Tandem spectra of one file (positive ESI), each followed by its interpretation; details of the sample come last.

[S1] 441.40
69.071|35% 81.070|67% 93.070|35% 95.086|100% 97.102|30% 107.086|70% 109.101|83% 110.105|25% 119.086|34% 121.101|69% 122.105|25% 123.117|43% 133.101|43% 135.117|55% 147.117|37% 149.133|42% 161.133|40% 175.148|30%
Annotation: Small ions: 161.133 C12H17+, 119.086 C9H11+, 109.101 C8H13+, 107.086 C8H11+, 97.102 C7H13+, 95.086 C7H11+, 93.070 C7H9+, 81.070 C6H9+, 69.071 C5H9+. Formula: undetermined. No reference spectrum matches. Retention time: 505 s.

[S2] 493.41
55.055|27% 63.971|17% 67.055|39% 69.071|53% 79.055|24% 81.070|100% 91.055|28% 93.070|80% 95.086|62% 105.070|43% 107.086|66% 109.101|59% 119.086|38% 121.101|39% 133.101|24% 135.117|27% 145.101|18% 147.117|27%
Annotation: Best ion formula, uncertain: C30H54NO4+. The selected precursor is its M+1 isotope peak. Retention time: 479 s.

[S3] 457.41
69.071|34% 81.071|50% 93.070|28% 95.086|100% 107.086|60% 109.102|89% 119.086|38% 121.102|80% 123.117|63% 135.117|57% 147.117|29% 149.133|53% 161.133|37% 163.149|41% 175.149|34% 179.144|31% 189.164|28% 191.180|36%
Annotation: Small ions: 163.149 C12H19+, 161.133 C12H17+, 119.086 C9H11+, 109.102 C8H13+, 107.086 C8H11+, 95.086 C7H11+, 93.070 C7H9+. Formula: undetermined. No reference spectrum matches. Retention time: 452 s.

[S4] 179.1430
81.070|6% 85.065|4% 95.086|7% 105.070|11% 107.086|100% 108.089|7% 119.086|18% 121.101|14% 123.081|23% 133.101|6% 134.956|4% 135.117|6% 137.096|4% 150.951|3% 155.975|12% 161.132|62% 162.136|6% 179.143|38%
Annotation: Small ions: 161.132 C12H17+, 123.081 C8H11O+, 119.086 C9H11+, 107.086 C8H11+, 105.070 C8H9+, 95.086 C7H11+, 81.070 C6H9+. Formula: undetermined. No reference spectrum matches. Retention time: 457 s.

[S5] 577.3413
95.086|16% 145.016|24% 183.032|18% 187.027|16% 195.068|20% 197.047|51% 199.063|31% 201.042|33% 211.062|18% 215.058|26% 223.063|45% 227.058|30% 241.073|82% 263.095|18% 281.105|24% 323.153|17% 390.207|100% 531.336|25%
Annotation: Small ions: 95.086 C7H11+. Formula: undetermined. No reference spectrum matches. Retention time: 435 s.

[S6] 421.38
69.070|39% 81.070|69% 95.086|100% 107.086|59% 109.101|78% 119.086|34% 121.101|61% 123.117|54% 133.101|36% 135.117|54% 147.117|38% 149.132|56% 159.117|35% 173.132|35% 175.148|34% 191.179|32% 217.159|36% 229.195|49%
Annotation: Small ions: 173.132 C13H17+, 119.086 C9H11+, 109.101 C8H13+, 107.086 C8H11+, 95.086 C7H11+, 81.070 C6H9+, 69.070 C5H9+. Formula: undetermined. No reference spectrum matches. Retention time: 516 s.

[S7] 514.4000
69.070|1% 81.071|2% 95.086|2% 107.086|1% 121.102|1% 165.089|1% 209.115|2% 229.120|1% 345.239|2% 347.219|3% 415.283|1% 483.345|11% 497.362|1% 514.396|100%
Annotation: Small ions: 107.086 C8H11+, 95.086 C7H11+, 81.071 C6H9+, 69.070 C5H9+. Formula: undetermined. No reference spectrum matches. Retention time: 425 s.

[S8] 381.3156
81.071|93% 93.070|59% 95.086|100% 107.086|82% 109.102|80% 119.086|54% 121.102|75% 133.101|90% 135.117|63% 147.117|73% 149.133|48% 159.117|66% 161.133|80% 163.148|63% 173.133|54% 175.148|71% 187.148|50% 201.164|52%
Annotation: Small ions: 173.133 C13H17+, 163.148 C12H19+, 161.133 C12H17+, 119.086 C9H11+, 109.102 C8H13+, 107.086 C8H11+, 95.086 C7H11+, 93.070 C7H9+, 81.071 C6H9+. Formula: undetermined. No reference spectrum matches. Retention time: 456 s.

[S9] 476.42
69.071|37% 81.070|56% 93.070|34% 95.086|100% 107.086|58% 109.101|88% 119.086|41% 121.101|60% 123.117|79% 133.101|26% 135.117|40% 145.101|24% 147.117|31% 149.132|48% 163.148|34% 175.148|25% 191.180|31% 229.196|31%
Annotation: Small ions: 119.086 C9H11+, 109.101 C8H13+, 107.086 C8H11+, 95.086 C7H11+, 93.070 C7H9+, 81.070 C6H9+. Formula: undetermined. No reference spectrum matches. Retention time: 453 s.

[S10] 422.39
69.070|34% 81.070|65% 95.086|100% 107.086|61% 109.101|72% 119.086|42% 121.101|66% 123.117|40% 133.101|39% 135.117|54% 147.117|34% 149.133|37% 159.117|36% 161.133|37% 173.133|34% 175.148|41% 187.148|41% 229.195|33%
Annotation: Small ions: 173.133 C13H17+, 161.133 C12H17+, 119.086 C9H11+, 109.101 C8H13+, 107.086 C8H11+, 95.086 C7H11+, 81.070 C6H9+, 69.070 C5H9+. Formula: undetermined. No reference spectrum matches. Retention time: 461 s.

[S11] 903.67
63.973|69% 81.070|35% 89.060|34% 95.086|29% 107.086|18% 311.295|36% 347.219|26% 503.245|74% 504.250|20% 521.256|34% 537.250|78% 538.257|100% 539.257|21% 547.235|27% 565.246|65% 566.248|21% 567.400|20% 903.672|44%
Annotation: Small ions: 107.086 C8H11+, 95.086 C7H11+, 89.060 C4H9O2+, 81.070 C6H9+. Formula: undetermined. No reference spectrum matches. Retention time: 516 s.

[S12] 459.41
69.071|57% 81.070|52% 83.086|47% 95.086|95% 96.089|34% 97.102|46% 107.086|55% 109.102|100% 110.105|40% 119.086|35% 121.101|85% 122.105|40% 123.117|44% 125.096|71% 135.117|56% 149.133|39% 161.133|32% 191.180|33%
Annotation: Best ion formula, uncertain: C31H53O2+. The selected precursor is its M+2 isotope peak. Retention time: 439 s.

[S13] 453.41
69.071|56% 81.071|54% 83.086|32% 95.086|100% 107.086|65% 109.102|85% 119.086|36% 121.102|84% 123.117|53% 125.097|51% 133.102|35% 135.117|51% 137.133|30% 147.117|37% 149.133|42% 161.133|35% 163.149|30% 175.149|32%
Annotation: Small ions: 163.149 C12H19+, 161.133 C12H17+, 137.133 C10H17+, 125.097 C8H13O+, 119.086 C9H11+, 109.102 C8H13+, 107.086 C8H11+, 95.086 C7H11+, 83.086 C6H11+. Formula: undetermined. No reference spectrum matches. Retention time: 453 s.

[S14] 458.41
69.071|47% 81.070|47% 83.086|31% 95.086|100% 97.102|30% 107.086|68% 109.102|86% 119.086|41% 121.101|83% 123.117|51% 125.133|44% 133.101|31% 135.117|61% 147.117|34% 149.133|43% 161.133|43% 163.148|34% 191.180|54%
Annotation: Small ions: 163.148 C12H19+, 161.133 C12H17+, 125.133 C9H17+, 119.086 C9H11+, 109.102 C8H13+, 107.086 C8H11+, 97.102 C7H13+, 95.086 C7H11+, 83.086 C6H11+, 81.070 C6H9+, 69.071 C5H9+. Formula: undetermined. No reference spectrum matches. Retention time: 505 s.

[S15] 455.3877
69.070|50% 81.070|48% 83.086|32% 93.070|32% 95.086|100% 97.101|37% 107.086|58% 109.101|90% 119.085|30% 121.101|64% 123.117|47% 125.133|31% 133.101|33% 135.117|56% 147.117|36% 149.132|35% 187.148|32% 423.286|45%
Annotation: Small ions: 125.133 C9H17+, 119.085 C9H11+, 109.101 C8H13+, 107.086 C8H11+, 97.101 C7H13+, 95.086 C7H11+, 93.070 C7H9+, 83.086 C6H11+, 81.070 C6H9+, 69.070 C5H9+. Formula: undetermined. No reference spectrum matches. Retention time: 497 s.

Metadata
Sample origin: Euphorbiaceae
MS platform: Q-Exactive Plus
Preparation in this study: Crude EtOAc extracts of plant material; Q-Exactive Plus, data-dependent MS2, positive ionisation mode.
Extract: ethyl acetate
Method: Q-Exactive Plus, ddMS2, positive mode
Material: plant crude extract
Setting: New Caledonia
Data set: New Caledonian Euphorbiaceae part1
Repository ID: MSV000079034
